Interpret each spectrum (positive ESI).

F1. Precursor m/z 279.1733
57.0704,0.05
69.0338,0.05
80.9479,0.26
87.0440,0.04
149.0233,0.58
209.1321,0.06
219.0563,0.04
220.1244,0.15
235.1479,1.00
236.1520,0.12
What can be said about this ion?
Small ions: 69.0338 C4H5O+. Candidate ion formulas, none certain: C12H27N2O3S+ 0.14. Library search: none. Observed at 5.3 min.

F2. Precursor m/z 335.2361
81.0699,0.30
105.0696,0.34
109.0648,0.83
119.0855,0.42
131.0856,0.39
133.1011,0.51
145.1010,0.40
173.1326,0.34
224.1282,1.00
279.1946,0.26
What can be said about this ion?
Small ions: 173.1326 C13H17+, 145.1010 C11H13+, 133.1011 C10H13+, 131.0856 C10H11+, 119.0855 C9H11+, 105.0696 C8H9+, 81.0699 C6H9+. Formula: undetermined. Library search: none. Observed at 5.3 min.

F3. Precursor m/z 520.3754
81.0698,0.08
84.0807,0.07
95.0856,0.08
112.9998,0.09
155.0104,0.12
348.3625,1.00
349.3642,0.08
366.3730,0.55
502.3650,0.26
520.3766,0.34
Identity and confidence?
Ion C27H55NO6P+, likely [M+H]+ of C27H54NO6P; structure open. Observed at 5.4 min.
Annotated peaks: 520.3766 C27H55NO6P+ precursor; 502.3650 C27H53NO5P+ loss of H2O; 366.3730 C24H48NO+; 348.3625 C24H46N+; 155.0104 C3H8O5P+; 112.9998 CH6O4P+; 95.0856 C7H11+; 84.0807 C5H10N+; 81.0698 C6H9+

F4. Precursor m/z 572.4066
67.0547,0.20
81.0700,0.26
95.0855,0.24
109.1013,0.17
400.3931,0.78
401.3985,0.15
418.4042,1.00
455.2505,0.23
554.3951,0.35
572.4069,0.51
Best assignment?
A weak lead: LPE O-26:4, C31H58NO6P, [M+H]+. Observed at 5.6 min.
Annotated peaks: 572.4069 C31H59NO6P+ precursor; 554.3951 C31H57NO5P+ loss of H2O; 418.4042 C28H52NO+; 400.3931 C28H50N+; 109.1013 C8H13+; 95.0855 C7H11+; 81.0700 C6H9+; 67.0547 C5H7+

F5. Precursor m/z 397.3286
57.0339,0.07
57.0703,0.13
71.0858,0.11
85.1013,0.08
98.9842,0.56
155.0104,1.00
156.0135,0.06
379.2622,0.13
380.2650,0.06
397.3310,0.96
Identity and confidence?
Small ions: 85.1013 C6H13+, 71.0858 C5H11+, 57.0703 C4H9+, 57.0339 C3H5O+. Candidate ion formulas, none certain: C22H46NaO4+ 0.16. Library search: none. Observed at 5.8 min.

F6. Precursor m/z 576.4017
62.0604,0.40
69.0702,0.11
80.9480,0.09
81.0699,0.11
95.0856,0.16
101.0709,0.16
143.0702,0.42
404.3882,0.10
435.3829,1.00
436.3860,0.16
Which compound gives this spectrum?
Best ion formula, uncertain: C30H59NO7P+. Observed at 5.8 min.
Annotated peaks: 435.3829 C28H51O3+; 404.3882 C27H50NO+; 143.0702 C7H11O3+; 95.0856 C7H11+; 81.0699 C6H9+; 69.0702 C5H9+; 62.0604 C2H8NO+

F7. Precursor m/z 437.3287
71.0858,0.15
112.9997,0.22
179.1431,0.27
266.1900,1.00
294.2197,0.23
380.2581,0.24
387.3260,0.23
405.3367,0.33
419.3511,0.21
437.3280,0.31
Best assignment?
Small ions: 71.0858 C5H11+. Formula: undetermined. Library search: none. Observed at 5.8 min.

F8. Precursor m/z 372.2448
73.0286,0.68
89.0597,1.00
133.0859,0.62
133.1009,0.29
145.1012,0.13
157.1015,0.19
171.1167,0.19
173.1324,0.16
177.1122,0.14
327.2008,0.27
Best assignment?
Small ions: 173.1324 C13H17+, 171.1167 C13H15+, 157.1015 C12H13+, 145.1012 C11H13+, 133.1009 C10H13+, 89.0597 C4H9O2+, 73.0286 C3H5O2+. Formula: undetermined. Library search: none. Observed at 5.9 min.

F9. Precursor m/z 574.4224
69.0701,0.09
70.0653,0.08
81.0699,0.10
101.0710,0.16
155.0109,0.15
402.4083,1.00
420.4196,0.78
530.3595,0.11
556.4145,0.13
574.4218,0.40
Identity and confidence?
Neutral losses: H2O to 556.4145. Small ions: 101.0710 C4H9N2O+, 81.0699 C6H9+, 70.0653 C4H8N+, 69.0701 C5H9+. Formula: undetermined. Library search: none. Observed at 6.0 min.

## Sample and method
Source given for the study: environmental samples
MS platform: Q Exactive
Preparation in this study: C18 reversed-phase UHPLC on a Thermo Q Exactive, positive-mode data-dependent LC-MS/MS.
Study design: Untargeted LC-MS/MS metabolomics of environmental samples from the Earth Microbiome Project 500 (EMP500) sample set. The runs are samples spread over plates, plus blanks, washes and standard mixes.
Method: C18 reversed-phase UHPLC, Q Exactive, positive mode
Dataset: EMP 500 Metabolomics
Tags: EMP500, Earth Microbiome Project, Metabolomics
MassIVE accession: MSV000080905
